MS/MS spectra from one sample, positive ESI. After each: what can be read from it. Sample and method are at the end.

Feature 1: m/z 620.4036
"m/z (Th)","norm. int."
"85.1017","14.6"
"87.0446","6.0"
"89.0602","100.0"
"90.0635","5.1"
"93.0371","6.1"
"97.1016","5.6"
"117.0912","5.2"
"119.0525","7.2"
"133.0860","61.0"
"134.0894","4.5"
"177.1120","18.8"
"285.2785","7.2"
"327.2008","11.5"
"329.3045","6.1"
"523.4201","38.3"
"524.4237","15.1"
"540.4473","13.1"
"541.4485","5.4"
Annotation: Likely CCCCCCCCCCCCCCOCCOCCOCCOCCOCCOCCOCCOS(=O)(=O)O or a close isomer (C28H58O11S, [M+NH4]+). Likely class: Organic sulfuric acids and derivatives. Estimated probability 0.71. RT 6.1 min.
Possible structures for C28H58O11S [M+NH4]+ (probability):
- CCCCCCCCCCCCCCOCCOCCOCCOCCOCCOCCOCCOS(=O)(=O)O (0.71)
- something else (0.29)
Assigned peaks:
- 85.1017 = C6H13+
- 87.0446 = C4H7O2+
- 89.0602 = C4H9O2+
- 93.0371 = C3H9OS+
- 97.1016 = C7H13+
- 117.0912 = C6H13O2+
- 119.0525 = C5H11OS+
- 133.0860 = C6H13O3+
- 177.1120 = C8H17O4+
- 285.2785 = C18H37O2+
- 327.2008 = C14H31O8+
- 329.3045 = C20H41O3+
- 523.4201 = C28H59O8+

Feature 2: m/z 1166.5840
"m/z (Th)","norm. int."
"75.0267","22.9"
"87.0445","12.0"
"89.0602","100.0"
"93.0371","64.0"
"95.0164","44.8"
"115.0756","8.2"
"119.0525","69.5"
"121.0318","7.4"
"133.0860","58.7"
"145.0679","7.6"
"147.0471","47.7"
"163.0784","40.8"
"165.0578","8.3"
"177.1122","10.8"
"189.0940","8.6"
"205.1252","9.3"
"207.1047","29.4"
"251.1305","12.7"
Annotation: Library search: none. No confident formula. Small ions: 133.0860 C6H13O3+, 115.0756 C6H11O2+, 89.0602 C4H9O2+, 87.0445 C4H7O2+. Possible markers: 133.0860 (polyethylene glycol unit), 89.0602 (polyethylene glycol unit). RT 6.1 min.

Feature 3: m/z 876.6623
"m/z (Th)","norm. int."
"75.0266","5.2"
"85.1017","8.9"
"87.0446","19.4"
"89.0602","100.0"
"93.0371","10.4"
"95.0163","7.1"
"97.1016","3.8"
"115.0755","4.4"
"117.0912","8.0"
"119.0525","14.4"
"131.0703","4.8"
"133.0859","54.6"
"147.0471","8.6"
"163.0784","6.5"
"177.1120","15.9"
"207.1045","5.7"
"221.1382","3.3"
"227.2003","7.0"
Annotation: Tentatively CCCCCCCCCCCCCCCCOCCOCCOCCOCCOCCOCCOCCOCCOCCOCCOCCOCCOCCOCCO or a related isomer (C44H90O15, [M+NH4]+). Likely class: Organooxygen compounds. Estimated probability 0.52. RT 5.9 min.
Possible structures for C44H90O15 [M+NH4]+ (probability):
- CCCCCCCCCCCCCCCCOCCOCCOCCOCCOCCOCCOCCOCCOCCOCCOCCOCCOCCOCCO (0.43)
- something else (0.57)
Assigned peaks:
- 85.1017 = C6H13+
- 87.0446 = C4H7O2+
- 89.0602 = C4H9O2+
- 115.0755 = C6H11O2+
- 117.0912 = C6H13O2+
- 131.0703 = C6H11O3+
- 133.0859 = C6H13O3+
- 177.1120 = C8H17O4+
- 227.2003 = C14H27O2+

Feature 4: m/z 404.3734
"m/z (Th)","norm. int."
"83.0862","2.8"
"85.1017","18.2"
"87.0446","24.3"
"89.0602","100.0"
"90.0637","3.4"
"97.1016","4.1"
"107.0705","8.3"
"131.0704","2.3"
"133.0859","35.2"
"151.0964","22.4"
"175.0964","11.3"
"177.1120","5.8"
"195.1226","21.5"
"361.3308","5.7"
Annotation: Tentative composition C23H50NO4+. This ion alone may not settle the call. Estimated probability 0.88. RT 6.1 min.
Assigned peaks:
- 85.1017 = C6H13+
- 87.0446 = C4H7O2+
- 97.1016 = C7H13+
- 107.0705 = C4H11O3+
- 151.0964 = C6H15O4+
- 175.0964 = C8H15O4+
- 361.3308 = C21H45O4+

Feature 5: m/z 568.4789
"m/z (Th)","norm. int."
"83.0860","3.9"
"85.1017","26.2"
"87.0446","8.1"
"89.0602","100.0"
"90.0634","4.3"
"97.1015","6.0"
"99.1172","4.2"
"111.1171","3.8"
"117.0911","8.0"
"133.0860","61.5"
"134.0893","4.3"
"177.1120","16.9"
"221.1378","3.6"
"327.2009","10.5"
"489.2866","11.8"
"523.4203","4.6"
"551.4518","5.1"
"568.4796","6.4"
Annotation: Tentatively CCCCCCCCCCCCCCCCOCCOCCOCCOCCOCCOCCOCCO or a related isomer (C30H62O8, [M+NH4]+). Likely class: Organooxygen compounds. Estimated probability 0.68. RT 6.0 min.
Possible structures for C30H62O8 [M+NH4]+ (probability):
- CCCCCCCCCCCCCCCCOCCOCCOCCOCCOCCOCCOCCO (0.68)
- something else (0.32)
Assigned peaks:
- 85.1017 = C6H13+
- 87.0446 = C4H7O2+
- 97.1015 = C7H13+
- 99.1172 = C7H15+
- 117.0911 = C6H13O2+
- 327.2009 = C14H31O8+
- 523.4203 = C28H59O8+
- 551.4518 = C30H63O8+
- 568.4796 = C30H66NO8+ (precursor)

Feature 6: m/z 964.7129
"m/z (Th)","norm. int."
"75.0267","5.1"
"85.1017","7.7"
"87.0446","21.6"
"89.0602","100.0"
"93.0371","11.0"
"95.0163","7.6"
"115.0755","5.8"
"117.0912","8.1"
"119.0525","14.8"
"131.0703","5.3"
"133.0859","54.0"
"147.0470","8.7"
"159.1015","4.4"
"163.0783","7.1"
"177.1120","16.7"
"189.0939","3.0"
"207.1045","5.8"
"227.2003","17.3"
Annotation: Tentatively CCCCCCCCCCCCCCCCOCCOCCOCCOCCOCCOCCOCCOCCOCCOCCOCCOCCOCCOCCOCCOCCO or a related isomer (C48H98O17, [M+NH4]+). Estimated probability 0.57. RT 5.9 min.
Possible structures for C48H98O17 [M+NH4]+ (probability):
- CCCCCCCCCCCCCCCCOCCOCCOCCOCCOCCOCCOCCOCCOCCOCCOCCOCCOCCOCCOCCOCCO (0.57)
- something else (0.43)
Assigned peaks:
- 85.1017 = C6H13+
- 87.0446 = C4H7O2+
- 89.0602 = C4H9O2+
- 115.0755 = C6H11O2+
- 117.0912 = C6H13O2+
- 131.0703 = C6H11O3+
- 133.0859 = C6H13O3+
- 159.1015 = C8H15O3+
- 177.1120 = C8H17O4+
- 227.2003 = C14H27O2+

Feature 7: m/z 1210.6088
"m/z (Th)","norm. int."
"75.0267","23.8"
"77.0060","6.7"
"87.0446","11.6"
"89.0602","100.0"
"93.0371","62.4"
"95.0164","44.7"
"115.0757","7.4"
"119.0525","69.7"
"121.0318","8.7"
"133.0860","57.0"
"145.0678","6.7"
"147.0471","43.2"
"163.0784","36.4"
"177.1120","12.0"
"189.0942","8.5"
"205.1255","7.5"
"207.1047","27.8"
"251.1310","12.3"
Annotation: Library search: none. No confident formula. Small ions: 133.0860 C6H13O3+, 115.0757 C6H11O2+, 89.0602 C4H9O2+, 87.0446 C4H7O2+. Possible markers: 133.0860 (polyethylene glycol unit), 89.0602 (polyethylene glycol unit). RT 6.1 min.

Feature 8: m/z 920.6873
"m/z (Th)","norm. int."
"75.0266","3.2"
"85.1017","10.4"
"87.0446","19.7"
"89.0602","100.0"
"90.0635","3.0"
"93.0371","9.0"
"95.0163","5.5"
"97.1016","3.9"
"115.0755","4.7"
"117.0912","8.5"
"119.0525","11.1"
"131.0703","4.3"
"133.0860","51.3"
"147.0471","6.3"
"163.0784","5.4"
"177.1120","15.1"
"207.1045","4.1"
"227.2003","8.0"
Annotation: Tentatively CCCCCCCCCCCCCCCCOCCOCCOCCOCCOCCOCCOCCOCCOCCOCCOCCOCCOCCOCCOCCO or a related isomer (C46H94O16, [M+NH4]+). Estimated probability 0.51. RT 5.9 min.
Possible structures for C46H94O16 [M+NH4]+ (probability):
- CCCCCCCCCCCCCCCCOCCOCCOCCOCCOCCOCCOCCOCCOCCOCCOCCOCCOCCOCCOCCO (0.37)
- something else (0.63)
Assigned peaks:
- 85.1017 = C6H13+
- 87.0446 = C4H7O2+
- 89.0602 = C4H9O2+
- 115.0755 = C6H11O2+
- 117.0912 = C6H13O2+
- 131.0703 = C6H11O3+
- 133.0860 = C6H13O3+
- 177.1120 = C8H17O4+
- 227.2003 = C14H27O2+

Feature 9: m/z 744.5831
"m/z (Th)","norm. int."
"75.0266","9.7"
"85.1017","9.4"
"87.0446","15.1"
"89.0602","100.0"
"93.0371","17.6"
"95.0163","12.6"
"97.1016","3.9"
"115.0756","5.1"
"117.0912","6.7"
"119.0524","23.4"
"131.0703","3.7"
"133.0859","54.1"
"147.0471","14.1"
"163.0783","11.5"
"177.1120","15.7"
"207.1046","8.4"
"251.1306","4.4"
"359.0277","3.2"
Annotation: Tentatively CCCCCCCCCCCCCCCCOCCOCCOCCOCCOCCOCCOCCOCCOCCOCCOCCO or a related isomer (C38H78O12, [M+NH4]+). This scan alone may not settle the call. Estimated probability 0.52. RT 6.0 min.
Possible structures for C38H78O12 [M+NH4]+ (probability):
- CCCCCCCCCCCCCCCCOCCOCCOCCOCCOCCOCCOCCOCCOCCOCCOCCO (0.40)
- something else (0.60)
Assigned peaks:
- 85.1017 = C6H13+
- 87.0446 = C4H7O2+
- 89.0602 = C4H9O2+
- 115.0756 = C6H11O2+
- 117.0912 = C6H13O2+
- 133.0859 = C6H13O3+
- 177.1120 = C8H17O4+

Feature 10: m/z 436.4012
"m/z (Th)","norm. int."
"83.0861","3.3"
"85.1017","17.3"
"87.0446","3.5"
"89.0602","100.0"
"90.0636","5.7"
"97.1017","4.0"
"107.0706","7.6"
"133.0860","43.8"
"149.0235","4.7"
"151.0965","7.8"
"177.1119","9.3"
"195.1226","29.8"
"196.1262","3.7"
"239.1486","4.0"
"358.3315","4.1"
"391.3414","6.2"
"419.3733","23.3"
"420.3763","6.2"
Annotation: Likely formula C24H50O5 ([M+NH4]+, ion C24H54NO5+). Estimated probability 0.82. RT 6.0 min.
Possible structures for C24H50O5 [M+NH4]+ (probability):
- 2-[2-[2-(2-hexadecoxyethoxy)ethoxy]ethoxy]ethanol, CCCCCCCCCCCCCCCCOCCOCCOCCOCCO (0.50)
- something else (0.50)
Assigned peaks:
- 85.1017 = C6H13+
- 97.1017 = C7H13+
- 107.0706 = C4H11O3+
- 151.0965 = C6H15O4+
- 195.1226 = C8H19O5+
- 358.3315 = C21H44NO3+
- 391.3414 = C22H47O5+
- 419.3733 = C24H51O5+

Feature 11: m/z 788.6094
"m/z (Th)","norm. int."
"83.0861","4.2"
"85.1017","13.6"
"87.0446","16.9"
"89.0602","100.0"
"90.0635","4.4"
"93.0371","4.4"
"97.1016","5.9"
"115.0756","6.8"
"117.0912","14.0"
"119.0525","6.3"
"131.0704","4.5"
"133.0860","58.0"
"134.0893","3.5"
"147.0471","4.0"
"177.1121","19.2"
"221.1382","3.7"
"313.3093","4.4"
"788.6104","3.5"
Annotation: Tentatively CCCCCCCCCCCCCCCCOCCOCCOCCOCCOCCOCCOCCOCCOCCOCCOCCOCCO or a related isomer (C40H82O13, [M+NH4]+). Estimated probability 0.52. RT 6.0 min.
Possible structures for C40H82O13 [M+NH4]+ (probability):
- CCCCCCCCCCCCCCCCOCCOCCOCCOCCOCCOCCOCCOCCOCCOCCOCCOCCO (0.38)
- CCCCCCCCC(CCCCCC)COCCOCCOCCOCCOCCOCCOCCOCCOCCOCCOCCOCCO (0.05)
- CCCCCCCCCCCCC(CC)COCCOCCOCCOCCOCCOCCOCCOCCOCCOCCOCCOCCO (0.04)
- something else (0.53)
Assigned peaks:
- 83.0861 = C6H11+
- 85.1017 = C6H13+
- 87.0446 = C4H7O2+
- 89.0602 = C4H9O2+
- 97.1016 = C7H13+
- 115.0756 = C6H11O2+
- 117.0912 = C6H13O2+
- 131.0704 = C6H11O3+
- 133.0860 = C6H13O3+
- 177.1121 = C8H17O4+
- 313.3093 = C20H41O2+
- 788.6104 = C40H86NO13+ (precursor)

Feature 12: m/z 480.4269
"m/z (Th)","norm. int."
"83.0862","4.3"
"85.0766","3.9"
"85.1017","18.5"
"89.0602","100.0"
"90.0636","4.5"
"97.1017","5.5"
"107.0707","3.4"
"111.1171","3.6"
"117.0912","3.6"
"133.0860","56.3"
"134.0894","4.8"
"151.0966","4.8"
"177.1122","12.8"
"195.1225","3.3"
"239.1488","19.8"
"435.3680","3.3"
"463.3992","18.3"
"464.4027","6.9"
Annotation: Tentatively 2-[2-[2-[2-(2-hexadecoxyethoxy)ethoxy]ethoxy]ethoxy]ethanol, CCCCCCCCCCCCCCCCOCCOCCOCCOCCOCCO or a related isomer (C26H54O6, [M+NH4]+). Estimated probability 0.57. RT 6.0 min.
Possible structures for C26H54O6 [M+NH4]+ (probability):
- 2-[2-[2-[2-(2-hexadecoxyethoxy)ethoxy]ethoxy]ethoxy]ethanol, CCCCCCCCCCCCCCCCOCCOCCOCCOCCOCCO (0.57)
- something else (0.43)
Assigned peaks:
- 83.0862 = C6H11+
- 85.1017 = C6H13+
- 97.1017 = C7H13+
- 151.0966 = C6H15O4+
- 239.1488 = C10H23O6+
- 463.3992 = C26H55O6+

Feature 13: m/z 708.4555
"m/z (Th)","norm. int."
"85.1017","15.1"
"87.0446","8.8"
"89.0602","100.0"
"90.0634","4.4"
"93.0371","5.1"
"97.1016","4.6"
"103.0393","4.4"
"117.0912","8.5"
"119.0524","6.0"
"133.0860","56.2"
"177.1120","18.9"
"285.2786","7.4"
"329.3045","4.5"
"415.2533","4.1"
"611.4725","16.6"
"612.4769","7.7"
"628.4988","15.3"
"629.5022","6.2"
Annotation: Likely formula C32H66O13S ([M+NH4]+, ion C32H70NO13S+). Estimated probability 0.85. RT 6.0 min.
Possible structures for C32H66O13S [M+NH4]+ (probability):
- CCCCCCCCCCCCCCOCCOCCOCCOCCOCCOCCOCCOCCOCCOS(=O)(=O)O (0.50)
- something else (0.50)
Assigned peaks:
- 85.1017 = C6H13+
- 87.0446 = C4H7O2+
- 89.0602 = C4H9O2+
- 93.0371 = C3H9OS+
- 97.1016 = C7H13+
- 103.0393 = C4H7O3+
- 117.0912 = C6H13O2+
- 119.0524 = C5H11OS+
- 133.0860 = C6H13O3+
- 177.1120 = C8H17O4+
- 285.2786 = C18H37O2+
- 329.3045 = C20H41O3+
- 415.2533 = C18H39O10+
- 611.4725 = C32H67O10+

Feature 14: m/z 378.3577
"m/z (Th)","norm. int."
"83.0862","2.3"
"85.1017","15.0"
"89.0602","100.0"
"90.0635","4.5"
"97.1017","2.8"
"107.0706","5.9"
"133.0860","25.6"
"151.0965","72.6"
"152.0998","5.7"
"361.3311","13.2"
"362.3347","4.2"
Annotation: Tentatively 2-[2-(2-pentadecoxyethoxy)ethoxy]ethanol, CCCCCCCCCCCCCCCOCCOCCOCCO or a related isomer (C21H44O4, [M+NH4]+). Estimated probability 0.66. RT 6.1 min.
Possible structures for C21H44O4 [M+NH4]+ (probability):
- 2-[2-(2-pentadecoxyethoxy)ethoxy]ethanol, CCCCCCCCCCCCCCCOCCOCCOCCO (0.66)
- something else (0.34)
Assigned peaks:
- 85.1017 = C6H13+
- 107.0706 = C4H11O3+
- 151.0965 = C6H15O4+
- 361.3311 = C21H45O4+

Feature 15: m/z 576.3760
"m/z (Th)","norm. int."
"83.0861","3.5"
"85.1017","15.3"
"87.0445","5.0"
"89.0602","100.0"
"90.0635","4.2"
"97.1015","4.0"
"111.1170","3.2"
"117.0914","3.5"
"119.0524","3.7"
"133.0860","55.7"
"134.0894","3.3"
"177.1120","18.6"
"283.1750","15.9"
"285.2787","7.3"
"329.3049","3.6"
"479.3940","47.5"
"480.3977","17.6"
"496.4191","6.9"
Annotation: Tentatively CCCCCCCCCCCCCCOCCOCCOCCOCCOCCOCCOS(=O)(=O)O or a related isomer (C26H54O10S, [M+NH4]+). Estimated probability 0.54. RT 6.1 min.
Possible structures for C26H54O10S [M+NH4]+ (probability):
- CCCCCCCCCCCCCCOCCOCCOCCOCCOCCOCCOS(=O)(=O)O (0.54)
- something else (0.46)
Assigned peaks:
- 85.1017 = C6H13+
- 87.0445 = C4H7O2+
- 89.0602 = C4H9O2+
- 97.1015 = C7H13+
- 133.0860 = C6H13O3+
- 177.1120 = C8H17O4+
- 283.1750 = C12H27O7+
- 285.2787 = C18H37O2+
- 479.3940 = C26H55O7+

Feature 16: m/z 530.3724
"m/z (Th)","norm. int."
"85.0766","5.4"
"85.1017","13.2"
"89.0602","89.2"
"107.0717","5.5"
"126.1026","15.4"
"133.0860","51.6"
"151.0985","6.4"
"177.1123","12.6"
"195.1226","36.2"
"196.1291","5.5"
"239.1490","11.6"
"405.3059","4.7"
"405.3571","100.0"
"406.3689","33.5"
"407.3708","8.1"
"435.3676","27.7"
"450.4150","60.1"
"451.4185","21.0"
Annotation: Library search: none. No confident formula. Losses from the precursor: SO3 to 450.4150. Small ions: 133.0860 C6H13O3+, 126.1026 C6H12N3+, 89.0602 C4H9O2+, 85.1017 C6H13+, 85.0766 C4H9N2+. Possible markers: 133.0860 (polyethylene glycol unit), 89.0602 (polyethylene glycol unit). RT 6.2 min.

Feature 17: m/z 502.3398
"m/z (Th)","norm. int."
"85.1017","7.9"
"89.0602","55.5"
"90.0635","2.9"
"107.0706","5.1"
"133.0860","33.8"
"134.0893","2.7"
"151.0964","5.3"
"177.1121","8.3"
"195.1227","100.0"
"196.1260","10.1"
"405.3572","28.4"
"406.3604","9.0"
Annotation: Tentatively CCCCCCCCCCCCCCCOCCOCCOCCOCCOS(=O)(=O)O or a related isomer (C23H48O8S, [M+NH4]+). Estimated probability 0.64. RT 6.1 min.
Possible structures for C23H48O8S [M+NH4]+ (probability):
- CCCCCCCCCCCCCCCOCCOCCOCCOCCOS(=O)(=O)O (0.64)
- something else (0.36)
Assigned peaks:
- 85.1017 = C6H13+
- 89.0602 = C4H9O2+
- 107.0706 = C4H11O3+
- 133.0860 = C6H13O3+
- 151.0964 = C6H15O4+
- 177.1121 = C8H17O4+
- 195.1227 = C8H19O5+
- 405.3572 = C23H49O5+

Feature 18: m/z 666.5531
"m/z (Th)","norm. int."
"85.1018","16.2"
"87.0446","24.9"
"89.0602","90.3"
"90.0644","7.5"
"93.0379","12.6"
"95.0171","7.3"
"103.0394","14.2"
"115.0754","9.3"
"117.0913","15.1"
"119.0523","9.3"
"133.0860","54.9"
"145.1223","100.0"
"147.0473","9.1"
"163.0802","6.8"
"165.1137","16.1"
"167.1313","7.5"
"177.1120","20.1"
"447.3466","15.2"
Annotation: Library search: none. No confident formula. Small ions: 165.1137 C8H13N4+, 145.1223 C8H17O2+, 133.0860 C6H13O3+, 117.0913 C6H13O2+, 115.0754 C6H11O2+, 103.0394 C4H7O3+, 89.0602 C4H9O2+, 87.0446 C4H7O2+, 85.1018 C6H13+. Possible markers: 133.0860 (polyethylene glycol unit), 89.0602 (polyethylene glycol unit). RT 6.2 min.

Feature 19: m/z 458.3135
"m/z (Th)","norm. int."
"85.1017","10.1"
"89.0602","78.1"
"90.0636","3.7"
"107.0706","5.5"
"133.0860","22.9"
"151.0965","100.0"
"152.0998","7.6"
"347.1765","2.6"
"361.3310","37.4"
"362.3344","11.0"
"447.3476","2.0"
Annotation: Likely 2-[2-(2-pentadecoxyethoxy)ethoxy]ethyl hydrogen sulfate, CCCCCCCCCCCCCCCOCCOCCOCCOS(=O)(=O)O or a close isomer (C21H44O7S, [M+NH4]+). Estimated probability 0.71. RT 6.1 min.
Possible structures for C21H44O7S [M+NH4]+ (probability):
- 2-[2-(2-pentadecoxyethoxy)ethoxy]ethyl hydrogen sulfate, CCCCCCCCCCCCCCCOCCOCCOCCOS(=O)(=O)O (0.71)
- something else (0.29)
Assigned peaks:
- 85.1017 = C6H13+
- 89.0602 = C4H9O2+
- 107.0706 = C4H11O3+
- 133.0860 = C6H13O3+
- 151.0965 = C6H15O4+
- 361.3310 = C21H45O4+

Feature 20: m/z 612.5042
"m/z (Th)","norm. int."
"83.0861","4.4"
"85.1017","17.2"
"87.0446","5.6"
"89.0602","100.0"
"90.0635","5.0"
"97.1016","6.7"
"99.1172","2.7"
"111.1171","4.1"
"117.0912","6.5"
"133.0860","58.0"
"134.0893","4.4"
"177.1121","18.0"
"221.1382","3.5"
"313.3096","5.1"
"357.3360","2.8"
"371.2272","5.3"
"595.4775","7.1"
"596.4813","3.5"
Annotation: Tentatively CCCCCCCCCCCCCCCCOCCOCCOCCOCCOCCOCCOCCOCCO or a related isomer (C32H66O9, [M+NH4]+). Estimated probability 0.54. RT 6.0 min.
Possible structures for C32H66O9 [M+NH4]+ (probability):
- CCCCCCCCCCCCCCCCOCCOCCOCCOCCOCCOCCOCCOCCO (0.54)
- something else (0.46)
Assigned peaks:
- 83.0861 = C6H11+
- 85.1017 = C6H13+
- 87.0446 = C4H7O2+
- 97.1016 = C7H13+
- 111.1171 = C8H15+
- 117.0912 = C6H13O2+
- 313.3096 = C20H41O2+
- 371.2272 = C16H35O9+
- 595.4775 = C32H67O9+

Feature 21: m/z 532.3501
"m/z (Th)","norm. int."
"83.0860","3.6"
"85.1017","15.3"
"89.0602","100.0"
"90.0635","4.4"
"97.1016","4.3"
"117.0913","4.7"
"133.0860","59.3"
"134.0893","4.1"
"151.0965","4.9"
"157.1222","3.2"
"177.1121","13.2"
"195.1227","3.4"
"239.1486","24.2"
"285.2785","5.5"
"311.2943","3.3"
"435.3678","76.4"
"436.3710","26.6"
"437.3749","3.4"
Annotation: Tentatively CCCCCCCCCCCCCCOCCOCCOCCOCCOCCOS(=O)(=O)O or a related isomer (C24H50O9S, [M+NH4]+). Likely class: Organic sulfuric acids and derivatives. Estimated probability 0.59. RT 5.9 min.
Possible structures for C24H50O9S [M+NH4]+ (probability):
- CCCCCCCCCCCCCCOCCOCCOCCOCCOCCOS(=O)(=O)O (0.59)
- something else (0.41)
Assigned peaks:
- 85.1017 = C6H13+
- 89.0602 = C4H9O2+
- 97.1016 = C7H13+
- 117.0913 = C6H13O2+
- 133.0860 = C6H13O3+
- 151.0965 = C6H15O4+
- 177.1121 = C8H17O4+
- 239.1486 = C10H23O6+
- 285.2785 = C18H37O2+
- 435.3678 = C24H51O6+

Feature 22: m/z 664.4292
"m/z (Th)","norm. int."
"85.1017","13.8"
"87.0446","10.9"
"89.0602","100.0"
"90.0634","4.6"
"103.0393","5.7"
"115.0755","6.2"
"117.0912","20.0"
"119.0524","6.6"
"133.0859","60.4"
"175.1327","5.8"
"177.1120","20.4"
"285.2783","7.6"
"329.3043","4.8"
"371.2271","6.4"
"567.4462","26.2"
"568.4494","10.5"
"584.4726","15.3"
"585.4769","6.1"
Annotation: Tentatively CCCCCCCCCCCCCCOCCOCCOCCOCCOCCOCCOCCOCCOS(=O)(=O)O or a related isomer (C30H62O12S, [M+NH4]+). Estimated probability 0.67. RT 6.0 min.
Possible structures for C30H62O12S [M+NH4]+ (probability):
- CCCCCCCCCCCCCCOCCOCCOCCOCCOCCOCCOCCOCCOS(=O)(=O)O (0.67)
- something else (0.33)
Assigned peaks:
- 85.1017 = C6H13+
- 87.0446 = C4H7O2+
- 89.0602 = C4H9O2+
- 103.0393 = C4H7O3+
- 115.0755 = C6H11O2+
- 117.0912 = C6H13O2+
- 119.0524 = C5H11OS+
- 133.0859 = C6H13O3+
- 175.1327 = C9H19O3+
- 177.1120 = C8H17O4+
- 285.2783 = C18H37O2+
- 329.3043 = C20H41O3+
- 371.2271 = C16H35O9+
- 567.4462 = C30H63O9+

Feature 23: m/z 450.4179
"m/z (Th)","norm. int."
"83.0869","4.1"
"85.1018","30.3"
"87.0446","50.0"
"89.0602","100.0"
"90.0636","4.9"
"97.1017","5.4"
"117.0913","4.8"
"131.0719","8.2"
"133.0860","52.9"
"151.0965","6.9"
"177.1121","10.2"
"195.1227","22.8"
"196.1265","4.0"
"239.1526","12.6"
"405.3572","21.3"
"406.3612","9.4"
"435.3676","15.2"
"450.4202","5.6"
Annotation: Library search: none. No confident formula. Small ions: 133.0860 C6H13O3+, 97.1017 C7H13+, 89.0602 C4H9O2+, 87.0446 C4H7O2+, 85.1018 C6H13+. Possible markers: 133.0860 (polyethylene glycol unit), 89.0602 (polyethylene glycol unit). RT 6.2 min.

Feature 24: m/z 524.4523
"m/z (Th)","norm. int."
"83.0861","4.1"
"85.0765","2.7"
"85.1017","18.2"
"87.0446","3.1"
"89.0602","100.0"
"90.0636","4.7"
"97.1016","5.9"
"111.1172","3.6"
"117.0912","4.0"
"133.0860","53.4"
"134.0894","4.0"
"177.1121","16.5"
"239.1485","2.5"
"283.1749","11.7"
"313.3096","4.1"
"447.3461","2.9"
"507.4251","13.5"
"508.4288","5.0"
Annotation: Tentatively CCCCCCCCCCCCCCCCOCCOCCOCCOCCOCCOCCO or a related isomer (C28H58O7, [M+NH4]+). Estimated probability 0.57. RT 6.0 min.
Possible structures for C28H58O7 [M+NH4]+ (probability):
- CCCCCCCCCCCCCCCCOCCOCCOCCOCCOCCOCCO (0.57)
- something else (0.43)
Assigned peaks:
- 83.0861 = C6H11+
- 85.1017 = C6H13+
- 97.1016 = C7H13+
- 117.0912 = C6H13O2+
- 283.1749 = C12H27O7+
- 507.4251 = C28H59O7+

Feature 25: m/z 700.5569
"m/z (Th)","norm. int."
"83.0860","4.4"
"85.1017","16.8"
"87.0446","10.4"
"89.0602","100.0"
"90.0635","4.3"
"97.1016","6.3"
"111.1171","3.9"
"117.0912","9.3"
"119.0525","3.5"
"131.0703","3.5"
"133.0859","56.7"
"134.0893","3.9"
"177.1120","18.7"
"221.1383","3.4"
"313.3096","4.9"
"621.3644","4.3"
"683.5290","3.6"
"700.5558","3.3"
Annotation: Tentatively CCCCCCCCCCCCCCCCOCCOCCOCCOCCOCCOCCOCCOCCOCCOCCO or a related isomer (C36H74O11, [M+NH4]+). Estimated probability 0.51. RT 6.0 min.
Possible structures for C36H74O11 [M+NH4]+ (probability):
- CCCCCCCCCCCCCCCCOCCOCCOCCOCCOCCOCCOCCOCCOCCOCCO (0.51)
- something else (0.49)
Assigned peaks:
- 83.0860 = C6H11+
- 85.1017 = C6H13+
- 87.0446 = C4H7O2+
- 89.0602 = C4H9O2+
- 97.1016 = C7H13+
- 117.0912 = C6H13O2+
- 133.0859 = C6H13O3+
- 177.1120 = C8H17O4+
- 313.3096 = C20H41O2+
- 700.5558 = C36H78NO11+ (precursor)

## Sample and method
Listed for the study as a whole: Homo sapiens, environmental samples
MS platform: Orbitrap (Q-Exactive)
Study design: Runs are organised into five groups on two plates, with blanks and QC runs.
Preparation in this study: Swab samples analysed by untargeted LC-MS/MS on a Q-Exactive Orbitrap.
Material: swab
Accession: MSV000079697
